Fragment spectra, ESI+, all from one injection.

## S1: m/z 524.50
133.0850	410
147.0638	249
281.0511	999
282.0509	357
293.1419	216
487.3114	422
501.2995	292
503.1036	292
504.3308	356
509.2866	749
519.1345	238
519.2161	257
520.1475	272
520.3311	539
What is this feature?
Reads as siloxane background ion. A better scan would help confirm this. Retention 9.3 min.

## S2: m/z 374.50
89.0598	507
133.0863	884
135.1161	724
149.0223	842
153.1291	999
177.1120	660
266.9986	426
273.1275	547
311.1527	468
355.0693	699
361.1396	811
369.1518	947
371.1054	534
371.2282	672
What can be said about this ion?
Reads as siloxane background ion. A better scan would help confirm this. Retention 9.4 min.

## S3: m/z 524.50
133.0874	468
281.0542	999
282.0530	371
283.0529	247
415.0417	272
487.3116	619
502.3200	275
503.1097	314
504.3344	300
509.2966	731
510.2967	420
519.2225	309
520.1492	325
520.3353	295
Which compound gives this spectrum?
Reads as siloxane background ion. A better scan would help confirm this. Retention 9.4 min.

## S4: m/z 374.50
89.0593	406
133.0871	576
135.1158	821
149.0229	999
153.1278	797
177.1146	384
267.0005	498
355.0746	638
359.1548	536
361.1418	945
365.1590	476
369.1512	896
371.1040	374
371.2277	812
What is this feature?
Reads as siloxane background ion. A better scan would help confirm this. Retention 9.4 min.

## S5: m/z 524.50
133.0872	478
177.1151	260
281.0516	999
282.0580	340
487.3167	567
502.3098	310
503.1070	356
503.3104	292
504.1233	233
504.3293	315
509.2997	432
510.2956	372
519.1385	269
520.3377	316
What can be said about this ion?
Reads as siloxane background ion. A better scan would help confirm this. Retention 9.4 min.

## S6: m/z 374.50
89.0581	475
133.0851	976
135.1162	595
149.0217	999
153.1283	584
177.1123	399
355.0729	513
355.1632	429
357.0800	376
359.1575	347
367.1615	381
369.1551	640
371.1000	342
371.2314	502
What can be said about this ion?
Reads as siloxane background ion. A better scan would help confirm this. Retention 9.4 min.

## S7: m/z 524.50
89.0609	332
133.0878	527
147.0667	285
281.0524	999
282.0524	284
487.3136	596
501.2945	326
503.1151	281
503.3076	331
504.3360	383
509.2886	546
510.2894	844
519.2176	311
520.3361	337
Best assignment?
Reads as siloxane background ion. A better scan would help confirm this. Retention 9.4 min.

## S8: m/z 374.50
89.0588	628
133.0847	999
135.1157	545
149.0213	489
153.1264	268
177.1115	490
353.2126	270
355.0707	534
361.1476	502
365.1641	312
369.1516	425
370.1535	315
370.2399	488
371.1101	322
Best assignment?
Reads as siloxane background ion. A better scan would help confirm this. Retention 9.4 min.

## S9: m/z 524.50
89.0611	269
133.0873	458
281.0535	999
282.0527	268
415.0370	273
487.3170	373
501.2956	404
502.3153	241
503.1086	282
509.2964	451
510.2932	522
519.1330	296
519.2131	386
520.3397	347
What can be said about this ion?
Reads as siloxane background ion. A better scan would help confirm this. Retention 9.4 min.

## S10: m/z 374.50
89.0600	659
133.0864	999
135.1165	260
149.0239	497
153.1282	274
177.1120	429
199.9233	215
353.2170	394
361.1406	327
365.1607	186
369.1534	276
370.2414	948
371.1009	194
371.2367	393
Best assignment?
Reads as siloxane background ion. A better scan would help confirm this. Retention 9.4 min.

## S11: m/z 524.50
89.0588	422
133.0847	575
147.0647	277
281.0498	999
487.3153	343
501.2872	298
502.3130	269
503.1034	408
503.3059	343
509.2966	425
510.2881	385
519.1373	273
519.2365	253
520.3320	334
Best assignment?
Reads as siloxane background ion. A better scan would help confirm this. Retention 9.4 min.

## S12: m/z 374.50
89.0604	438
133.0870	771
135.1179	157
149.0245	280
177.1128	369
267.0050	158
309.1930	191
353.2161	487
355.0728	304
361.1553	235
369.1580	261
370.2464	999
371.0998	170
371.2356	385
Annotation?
Reads as siloxane background ion. A better scan would help confirm this. Retention 9.4 min.

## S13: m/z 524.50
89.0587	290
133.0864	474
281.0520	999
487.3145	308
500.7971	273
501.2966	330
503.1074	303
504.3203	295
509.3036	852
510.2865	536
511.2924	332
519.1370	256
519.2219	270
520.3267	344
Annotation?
Reads as siloxane background ion. A better scan would help confirm this. Retention 9.4 min.

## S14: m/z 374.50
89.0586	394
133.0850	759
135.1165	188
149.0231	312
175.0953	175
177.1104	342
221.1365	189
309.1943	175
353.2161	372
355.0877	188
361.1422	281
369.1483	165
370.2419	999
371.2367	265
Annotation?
Reads as siloxane background ion. A better scan would help confirm this. Retention 9.4 min.

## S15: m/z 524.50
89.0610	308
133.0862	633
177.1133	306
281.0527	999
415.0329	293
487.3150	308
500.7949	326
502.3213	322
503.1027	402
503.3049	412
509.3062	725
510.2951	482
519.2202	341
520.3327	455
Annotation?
Reads as siloxane background ion. A better scan would help confirm this. Retention 9.4 min.

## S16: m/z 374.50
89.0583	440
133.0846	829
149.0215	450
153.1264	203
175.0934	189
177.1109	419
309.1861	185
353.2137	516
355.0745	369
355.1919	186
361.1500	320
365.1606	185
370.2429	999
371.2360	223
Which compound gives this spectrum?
Reads as siloxane background ion. A better scan would help confirm this. Retention 9.4 min.

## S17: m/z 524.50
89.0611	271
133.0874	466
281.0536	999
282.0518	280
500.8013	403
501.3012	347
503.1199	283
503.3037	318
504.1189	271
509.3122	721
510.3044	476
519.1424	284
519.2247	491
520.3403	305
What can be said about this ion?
Reads as siloxane background ion. A better scan would help confirm this. Retention 9.4 min.

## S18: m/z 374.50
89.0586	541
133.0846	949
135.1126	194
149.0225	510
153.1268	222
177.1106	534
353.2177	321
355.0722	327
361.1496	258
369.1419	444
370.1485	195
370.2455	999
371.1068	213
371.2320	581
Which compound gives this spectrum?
Reads as siloxane background ion. A better scan would help confirm this. Retention 9.4 min.

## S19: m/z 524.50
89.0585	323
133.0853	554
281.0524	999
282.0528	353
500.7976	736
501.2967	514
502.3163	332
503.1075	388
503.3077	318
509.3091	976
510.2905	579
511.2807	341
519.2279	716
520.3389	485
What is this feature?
Reads as siloxane background ion. A better scan would help confirm this. Retention 9.4 min.

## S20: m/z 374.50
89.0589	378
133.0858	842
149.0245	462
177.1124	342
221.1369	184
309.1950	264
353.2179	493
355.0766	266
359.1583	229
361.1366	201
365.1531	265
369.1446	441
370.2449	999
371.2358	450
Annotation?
Reads as siloxane background ion. A better scan would help confirm this. Retention 9.5 min.

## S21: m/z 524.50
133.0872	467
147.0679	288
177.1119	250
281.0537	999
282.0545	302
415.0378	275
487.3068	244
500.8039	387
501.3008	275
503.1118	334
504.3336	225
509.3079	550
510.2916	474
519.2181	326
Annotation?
Reads as siloxane background ion. A better scan would help confirm this. Retention 9.5 min.

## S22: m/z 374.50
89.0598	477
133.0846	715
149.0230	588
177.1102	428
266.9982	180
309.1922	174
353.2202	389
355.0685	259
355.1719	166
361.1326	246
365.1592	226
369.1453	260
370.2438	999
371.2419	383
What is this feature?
Reads as siloxane background ion. A better scan would help confirm this. Retention 9.5 min.

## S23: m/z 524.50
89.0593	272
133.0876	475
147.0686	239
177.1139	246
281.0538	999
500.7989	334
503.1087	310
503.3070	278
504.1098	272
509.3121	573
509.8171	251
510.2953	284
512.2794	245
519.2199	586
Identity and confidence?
Reads as siloxane background ion. A better scan would help confirm this. Retention 9.5 min.

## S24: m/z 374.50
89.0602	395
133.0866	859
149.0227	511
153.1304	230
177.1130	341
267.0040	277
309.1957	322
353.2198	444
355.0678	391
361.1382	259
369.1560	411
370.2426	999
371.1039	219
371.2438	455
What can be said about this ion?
Reads as siloxane background ion. A better scan would help confirm this. Retention 9.5 min.

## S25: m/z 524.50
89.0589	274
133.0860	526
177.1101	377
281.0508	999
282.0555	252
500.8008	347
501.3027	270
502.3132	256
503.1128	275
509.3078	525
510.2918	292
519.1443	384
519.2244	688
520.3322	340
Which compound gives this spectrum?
Reads as siloxane background ion. A better scan would help confirm this. Retention 9.5 min.

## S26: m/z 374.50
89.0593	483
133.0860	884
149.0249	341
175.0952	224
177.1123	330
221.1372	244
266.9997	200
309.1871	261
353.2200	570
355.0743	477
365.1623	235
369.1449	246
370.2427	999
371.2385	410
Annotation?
Reads as siloxane background ion. A better scan would help confirm this. Retention 9.5 min.

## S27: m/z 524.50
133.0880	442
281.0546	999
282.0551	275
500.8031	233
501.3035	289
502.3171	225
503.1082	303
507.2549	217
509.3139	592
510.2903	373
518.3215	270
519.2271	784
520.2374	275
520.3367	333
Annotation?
Reads as siloxane background ion. A better scan would help confirm this. Retention 9.5 min.

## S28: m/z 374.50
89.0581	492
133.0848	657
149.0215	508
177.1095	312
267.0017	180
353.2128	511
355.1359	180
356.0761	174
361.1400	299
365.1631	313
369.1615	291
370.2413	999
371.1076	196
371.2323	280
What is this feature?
Reads as siloxane background ion. A better scan would help confirm this. Retention 9.5 min.

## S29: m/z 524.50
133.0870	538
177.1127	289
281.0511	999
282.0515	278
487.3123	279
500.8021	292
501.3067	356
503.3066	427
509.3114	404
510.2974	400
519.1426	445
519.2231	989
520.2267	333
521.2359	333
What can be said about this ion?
Reads as siloxane background ion. A better scan would help confirm this. Retention 9.5 min.

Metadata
Species: Homo sapiens
Acquired on: TripleTOF 5600+
Run details: clinical group: NASH without carcinoma; method: SWATH positive mode; material: serum
Study: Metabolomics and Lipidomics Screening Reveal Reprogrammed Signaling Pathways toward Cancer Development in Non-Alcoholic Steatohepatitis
Keywords: NASH, HCC, Cancer, Metabolomics
